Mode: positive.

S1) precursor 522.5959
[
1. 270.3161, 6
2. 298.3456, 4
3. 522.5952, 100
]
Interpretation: Ion formula C36H76N+; adduct and structure open. Confidence 1.00. RT = 13.4 min

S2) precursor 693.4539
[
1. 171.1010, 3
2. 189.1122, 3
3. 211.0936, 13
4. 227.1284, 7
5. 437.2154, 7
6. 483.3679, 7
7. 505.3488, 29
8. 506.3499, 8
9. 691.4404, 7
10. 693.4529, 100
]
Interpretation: Tentative composition C37H66NaO10+. RT = 10.8 min

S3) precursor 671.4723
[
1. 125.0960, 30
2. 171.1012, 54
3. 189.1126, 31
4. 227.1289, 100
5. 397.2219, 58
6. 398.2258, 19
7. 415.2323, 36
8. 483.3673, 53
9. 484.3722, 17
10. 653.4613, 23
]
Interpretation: Neutral losses: H2O to 653.4613. Assigned ions: 397.2219 C21H33O7+, 227.1289 C12H19O4+. Tentative composition C37H67O10+. RT = 10.8 min

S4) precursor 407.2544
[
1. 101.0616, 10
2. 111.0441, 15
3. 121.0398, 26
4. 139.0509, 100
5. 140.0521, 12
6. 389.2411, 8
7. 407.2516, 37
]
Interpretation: Tentative composition C22H35N2O5+. Confidence 0.60. RT = 5.7 min

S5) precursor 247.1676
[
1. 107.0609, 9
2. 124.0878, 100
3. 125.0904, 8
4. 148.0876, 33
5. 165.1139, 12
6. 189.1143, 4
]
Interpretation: Tentative composition C12H19N6+. Confidence 0.74. RT = 14.2 min

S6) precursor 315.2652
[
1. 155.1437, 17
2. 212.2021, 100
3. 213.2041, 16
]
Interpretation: [M+H]+ of C17H34N2O3; best candidate, uncertain: carboxymethyl-[3-(decanoylamino)propyl]-dimethylazanium, CCCCCCCCCC(=O)NCCC[N+](C)(C)CC(=O)O. Confidence 0.56. RT = 5.1 min.
Structure candidates for C17H35N2O3 [M+H]+, most likely first: 56% carboxymethyl-[3-(decanoylamino)propyl]-dimethylazanium, CCCCCCCCCC(=O)NCCC[N+](C)(C)CC(=O)O | 44% not listed

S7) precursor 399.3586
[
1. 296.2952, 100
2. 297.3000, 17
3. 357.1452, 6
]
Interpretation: [M+H]+ of C23H46N2O3; probably pendecamaine, CCCCCCCCCCCCCCCC(=O)NCCC[N+](C)(C)CC(=O)[O-] or a near isomer. Class: Carboxylic acids and derivatives. Confidence 0.79. RT = 7.5 min.
Structure candidates for C23H46N2O3 [M+H]+, most likely first: 79% pendecamaine, CCCCCCCCCCCCCCCC(=O)NCCC[N+](C)(C)CC(=O)[O-] | 21% not listed

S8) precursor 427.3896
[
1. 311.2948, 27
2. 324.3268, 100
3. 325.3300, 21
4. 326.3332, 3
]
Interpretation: [M+H]+ of C25H50N2O3; a weak lead is carboxymethyl-dimethyl-[3-(octadecanoylamino)propyl]azanium, CCCCCCCCCCCCCCCCCC(=O)NCCC[N+](C)(C)CC(=O)[O-] or something close to it. Confidence 0.53. RT = 8.3 min.
Structure candidates for C25H50N2O3 [M+H]+, most likely first: 53% carboxymethyl-dimethyl-[3-(octadecanoylamino)propyl]azanium, CCCCCCCCCCCCCCCCCC(=O)NCCC[N+](C)(C)CC(=O)[O-] | 47% not listed

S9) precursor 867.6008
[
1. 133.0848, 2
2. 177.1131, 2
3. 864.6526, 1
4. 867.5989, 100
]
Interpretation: [M+Na]+ of C43H88O15; a weak lead is CCCCCCCCCCCCCCCOCCOCCOCCOCCOCCOCCOCCOCCOCCOCCOCCOCCOCCOCCO or something close to it. A better scan would help confirm this. Confidence 0.52. RT = 9.6 min.
Structure candidates for C43H88O15 [M+Na]+, most likely first: 52% CCCCCCCCCCCCCCCOCCOCCOCCOCCOCCOCCOCCOCCOCCOCCOCCOCCOCCOCCO | 48% not listed

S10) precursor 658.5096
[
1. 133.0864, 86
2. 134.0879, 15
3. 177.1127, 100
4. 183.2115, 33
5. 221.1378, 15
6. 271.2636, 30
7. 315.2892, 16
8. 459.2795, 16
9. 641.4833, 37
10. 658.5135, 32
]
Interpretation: Neutral losses: NH3 to 641.4833. Assigned ions: 641.4833 C33H69O11+, 177.1127 C8H17O4+, 133.0864 C6H13O3+. [M+NH4]+ of C33H68O11; a weak lead is C13-Alcohol-10-ethoxylate, CCCCCCCCCCCCCOCCOCCOCCOCCOCCOCCOCCOCCOCCOCCO or something close to it. Class: Organooxygen compounds. Confidence 0.52. RT = 8.9 min.
Structure candidates for C33H68O11 [M+NH4]+, most likely first: 41% C13-Alcohol-10-ethoxylate, CCCCCCCCCCCCCOCCOCCOCCOCCOCCOCCOCCOCCOCCOCCO | 4% CC(C)CCCCCCCCCCOCCOCCOCCOCCOCCOCCOCCOCCOCCOCCO | 55% not listed

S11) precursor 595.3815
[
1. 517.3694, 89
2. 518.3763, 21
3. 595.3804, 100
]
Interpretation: Tentative composition C33H55O9+. A better scan would help confirm this. RT = 8.2 min

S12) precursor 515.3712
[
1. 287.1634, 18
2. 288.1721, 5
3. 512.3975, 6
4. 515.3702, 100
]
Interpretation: Tentative composition C30H52NaO5+. A better scan would help confirm this. Confidence 0.70. RT = 11.8 min.
Structure candidates for C30H52O5 [M+Na]+, most likely first: 8% 2-[2-(2-phenylmethoxypropoxy)propoxy]propyl tetradecanoate, CCCCCCCCCCCCCC(=O)OCC(C)OCC(C)OCC(C)OCc1ccccc1 | 8% CCCCCCCCCCCCCC(=O)OC1CCC2(CO2)C(C2(C)OC2CC=C(C)C)C1OC (in silico) | 84% not listed

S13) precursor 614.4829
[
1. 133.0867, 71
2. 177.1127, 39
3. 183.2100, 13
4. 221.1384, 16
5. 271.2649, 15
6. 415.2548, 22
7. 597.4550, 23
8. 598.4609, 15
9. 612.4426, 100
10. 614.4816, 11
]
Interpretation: Neutral losses: NH3 to 597.4550. Ion C31H68NO10+, likely [M+NH4]+ of C31H64O10; structure open. Class: Organooxygen compounds. Confidence 0.96. RT = 8.9 min.
Structure candidates for C31H64O10 [M+NH4]+, most likely first: 35% CCCCCCCCCCCCCOCCOCCOCCOCCOCCOCCOCCOCCOCCO | 17% CC(C)CCCCCCCCCCOCCOCCOCCOCCOCCOCCOCCOCCOCCO | 4% CCCCCCCCCCC(C)COCCOCCOCCOCCOCCOCCOCCOCCOCCO | 44% not listed

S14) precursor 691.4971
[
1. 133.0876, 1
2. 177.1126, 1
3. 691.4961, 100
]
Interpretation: Ion C35H72NaO11+, likely [M+Na]+ of C35H72O11; structure open. Another ion of the same compound would help confirm this. Confidence 0.77. RT = 9.8 min

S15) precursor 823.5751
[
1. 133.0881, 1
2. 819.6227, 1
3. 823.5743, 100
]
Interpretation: Tentative composition C41H84NaO14+. Another ion of the same compound would help confirm this. RT = 9.7 min

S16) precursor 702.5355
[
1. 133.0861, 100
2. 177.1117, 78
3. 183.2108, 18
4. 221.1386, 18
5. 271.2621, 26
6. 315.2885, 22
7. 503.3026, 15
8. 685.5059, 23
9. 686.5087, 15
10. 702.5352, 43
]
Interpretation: Neutral losses: NH3 to 685.5059. Ion C35H76NO12+, likely [M+NH4]+ of C35H72O12; structure open. Confidence 0.80. RT = 8.8 min.
Structure candidates for C35H72O12 [M+NH4]+, most likely first: 32% CCCCCCCCCCCCCOCCOCCOCCOCCOCCOCCOCCOCCOCCOCCOCCO | 4% CC(C)CCCCCCCCCCOCCOCCOCCOCCOCCOCCOCCOCCOCCOCCOCCO | 64% not listed

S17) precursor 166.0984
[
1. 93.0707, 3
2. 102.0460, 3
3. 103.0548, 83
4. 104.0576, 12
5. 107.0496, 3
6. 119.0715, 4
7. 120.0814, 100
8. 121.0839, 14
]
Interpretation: Tentative formulas, best first: C8H12N3O+ (77% of fragment height). RT = 0.5 min

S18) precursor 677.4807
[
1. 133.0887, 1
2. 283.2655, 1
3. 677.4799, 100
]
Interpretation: [M+Na]+ of C34H70O11; a weak lead is CCCCCCCCCCCCCCOCCOCCOCCOCCOCCOCCOCCOCCOCCOCCO or something close to it. Class: Organooxygen compounds. Another ion of the same compound would help confirm this. Confidence 0.51. RT = 9.3 min

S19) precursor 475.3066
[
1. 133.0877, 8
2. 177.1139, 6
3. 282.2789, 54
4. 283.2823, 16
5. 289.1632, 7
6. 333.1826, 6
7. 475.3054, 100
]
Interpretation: Tentative formulas, best first: C29H39N4O2+ (100% of fragment height). RT = 8.7 min

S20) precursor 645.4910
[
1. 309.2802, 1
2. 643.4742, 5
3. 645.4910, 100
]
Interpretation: Ion formula C34H70NaO9+; adduct and structure open. Another ion of the same compound would help confirm this. RT = 11.2 min

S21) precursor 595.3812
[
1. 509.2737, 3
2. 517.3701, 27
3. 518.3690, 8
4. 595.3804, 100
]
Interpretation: Tentative composition C33H55O9+. A better scan would help confirm this. RT = 8.2 min

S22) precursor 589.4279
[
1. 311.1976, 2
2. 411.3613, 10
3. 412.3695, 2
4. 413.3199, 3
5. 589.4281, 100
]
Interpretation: Tentative composition C32H61O9+. A better scan would help confirm this. Confidence 0.76. RT = 9.4 min.
Structure candidates for C32H60O9 [M+H]+, most likely first: 17% C=C(C)C(=O)OCCOCCOCCOCCOCCOCCOC(=O)CCCCCCCCCCCCCCC | 83% not listed

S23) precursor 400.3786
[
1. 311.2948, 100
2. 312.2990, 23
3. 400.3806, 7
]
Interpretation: [M]+ of C24H50NO3; a weak lead is 2-hydroxyethyl-dimethyl-(2-octadecanoyloxyethyl)azanium, CCCCCCCCCCCCCCCCCC(=O)OCC[N+](C)(C)CCO or something close to it. Confidence 0.59. RT = 8.5 min.
Structure candidates for C24H50NO3 [M]+, most likely first: 59% 2-hydroxyethyl-dimethyl-(2-octadecanoyloxyethyl)azanium, CCCCCCCCCCCCCCCCCC(=O)OCC[N+](C)(C)CCO | 41% not listed

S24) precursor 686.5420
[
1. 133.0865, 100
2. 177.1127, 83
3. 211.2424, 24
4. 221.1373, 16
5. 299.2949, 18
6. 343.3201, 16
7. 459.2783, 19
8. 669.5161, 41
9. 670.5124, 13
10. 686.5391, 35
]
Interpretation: Neutral losses: NH3 to 669.5161. Ion C35H76NO11+, likely [M+NH4]+ of C35H72O11; structure open. A better scan would help confirm this. Confidence 0.76. RT = 9.8 min.
Structure candidates for C35H72O11 [M+NH4]+, most likely first: 33% CCCCCCCCCCCCCCCOCCOCCOCCOCCOCCOCCOCCOCCOCCOCCO | 67% not listed

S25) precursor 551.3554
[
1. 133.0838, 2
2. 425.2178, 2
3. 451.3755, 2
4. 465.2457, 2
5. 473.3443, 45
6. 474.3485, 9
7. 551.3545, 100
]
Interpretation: Tentative composition C29H52NaO8+. RT = 8.2 min

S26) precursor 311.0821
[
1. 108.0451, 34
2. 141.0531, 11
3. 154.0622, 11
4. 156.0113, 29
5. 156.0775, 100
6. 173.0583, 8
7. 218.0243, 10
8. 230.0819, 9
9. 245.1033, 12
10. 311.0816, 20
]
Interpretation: Fragments: 245.1033 C12H13N4O2+, 156.0775 C6H10N3O2+, 156.0113 C6H6NO2S+, 108.0451 C6H6NO+. Likely Sulfadimethoxine, COc1cc(NS(=O)(=O)c2ccc(N)cc2)nc(OC)n1 (C12H14N4O4S, [M+H]+). Class: Benzene and substituted derivatives. Confidence 0.78. RT = 4.4 min.
Structure candidates for C12H14N4O4S [M+H]+, most likely first: 78% Sulfadimethoxine, COc1cc(NS(=O)(=O)c2ccc(N)cc2)nc(OC)n1 | 9% sulphamoprine, COc1cc(OC)nc(NS(=O)(=O)c2ccc(N)cc2)n1 | 5% Sulfadoxine, COc1ncnc(NS(=O)(=O)c2ccc(N)cc2)c1OC | 8% not listed

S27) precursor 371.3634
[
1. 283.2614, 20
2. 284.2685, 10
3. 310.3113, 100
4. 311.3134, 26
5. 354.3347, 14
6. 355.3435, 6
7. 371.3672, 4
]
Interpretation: Neutral losses: NH3 to 354.3347. Fragments: 354.3347 C22H44NO2+, 310.3113 C20H40NO+, 283.2614 C18H35O2+. Ion C22H47N2O2+, likely [M+H]+ of C22H46N2O2; structure open. Confidence 0.99. RT = 7.7 min.
Structure candidates for C22H46N2O2 [M+H]+, most likely first: 30% N-[2-(2-hydroxyethylamino)ethyl]octadecanamide, CCCCCCCCCCCCCCCCCC(=O)NCCNCCO | 3% N-(2-aminoethyl)-N-(2-hydroxyethyl)octadecanamide, CCCCCCCCCCCCCCCCCC(=O)N(CCN)CCO | 67% not listed

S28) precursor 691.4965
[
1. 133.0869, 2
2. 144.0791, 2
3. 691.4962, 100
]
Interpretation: Ion C35H72NaO11+, likely [M+Na]+ of C35H72O11; structure open. Another ion of the same compound would help confirm this. Confidence 0.77. RT = 9.8 min

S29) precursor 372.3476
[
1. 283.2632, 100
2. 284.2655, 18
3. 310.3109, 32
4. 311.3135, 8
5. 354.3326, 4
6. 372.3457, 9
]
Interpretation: Ion C22H46NO3+, likely [M+H]+ of C22H45NO3; structure open. Confidence 0.82. RT = 7.8 min.
Structure candidates for C22H46NO3 [M]+, most likely first: 11% 2-hexadecanoyloxyethyl-(2-hydroxyethyl)-dimethylazanium, CCCCCCCCCCCCCCCC(=O)OCC[N+](C)(C)CCO | 89% not listed

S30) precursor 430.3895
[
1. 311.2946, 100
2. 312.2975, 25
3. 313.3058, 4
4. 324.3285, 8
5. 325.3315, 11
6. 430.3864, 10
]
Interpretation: Fragment formulas: 324.3285 C21H42NO+, 311.2946 C20H39O2+. [M]+ of C25H52NO4; a weak lead is bis(2-hydroxyethyl)-methyl-(2-octadecanoyloxyethyl)azanium, CCCCCCCCCCCCCCCCCC(=O)OCC[N+](C)(CCO)CCO or something close to it. Confidence 0.62. RT = 8.4 min.
Structure candidates, most likely first: 62% bis(2-hydroxyethyl)-methyl-(2-octadecanoyloxyethyl)azanium, CCCCCCCCCCCCCCCCCC(=O)OCC[N+](C)(CCO)CCO as [M]+ | 4% 2-(2-prop-2-enoxyethoxy)ethyl octadecanoate, C=CCOCCOCCOC(=O)CCCCCCCCCCCCCCCCC as [M+NH4]+ | 3% 2-[2-[2-(methylamino)ethoxy]ethoxy]ethyl octadecanoate, CCCCCCCCCCCCCCCCCC(=O)OCCOCCOCCNC as [M+H]+ | 31% not listed

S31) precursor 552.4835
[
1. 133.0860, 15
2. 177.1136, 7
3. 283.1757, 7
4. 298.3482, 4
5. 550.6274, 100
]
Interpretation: Ion C30H66NO7+, likely [M+NH4]+ of C30H62O7; structure open. Some main peaks are unassigned, so the spectrum may be mixed. RT = 11.3 min

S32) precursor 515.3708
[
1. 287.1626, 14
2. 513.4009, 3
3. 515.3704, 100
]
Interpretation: Tentative composition C30H52NaO5+. A better scan would help confirm this. Confidence 0.71. RT = 11.9 min.
Structure candidates for C30H52O5 [M+Na]+, most likely first: 8% 2-[2-(2-phenylmethoxypropoxy)propoxy]propyl tetradecanoate, CCCCCCCCCCCCCC(=O)OCC(C)OCC(C)OCC(C)OCc1ccccc1 | 8% CCCCCCCCCCCCCC(=O)OC1CCC2(CO2)C(C2(C)OC2CC=C(C)C)C1OC (in silico) | 84% not listed

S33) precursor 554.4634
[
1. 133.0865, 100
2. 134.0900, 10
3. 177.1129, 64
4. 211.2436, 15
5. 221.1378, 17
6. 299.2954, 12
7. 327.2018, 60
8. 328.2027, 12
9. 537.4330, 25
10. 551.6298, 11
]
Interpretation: Neutral losses: NH3 to 537.4330. [M+NH4]+ of C29H60O8; a weak lead is CCCCCCCCCCCCCCCOCCOCCOCCOCCOCCOCCOCCO or something close to it. Class: Organooxygen compounds. Confidence 0.53. RT = 9.9 min.
Structure candidates for C29H60O8 [M+NH4]+, most likely first: 53% CCCCCCCCCCCCCCCOCCOCCOCCOCCOCCOCCOCCO | 47% not listed

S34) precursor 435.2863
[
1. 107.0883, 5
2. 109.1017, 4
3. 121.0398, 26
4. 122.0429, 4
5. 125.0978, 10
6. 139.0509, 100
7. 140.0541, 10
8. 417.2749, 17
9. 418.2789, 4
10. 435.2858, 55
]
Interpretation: Neutral losses: H2O to 417.2749. Ion C24H39N2O5+, likely [M+H]+ of C24H38N2O5; structure open. Confidence 0.83. RT = 6.0 min.
Structure candidates for C24H38N2O5 [M+H]+, most likely first: 11% O=C(O)CCCCCCCCCCCCCCCCC(=O)Nc1ncccc1C(=O)O (in silico) | 89% not listed

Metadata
Study organism: Homo sapiens
Mass spectrometer: maXis
Material: child mattress dust
Health: no asthma
Study: Mattress Dust
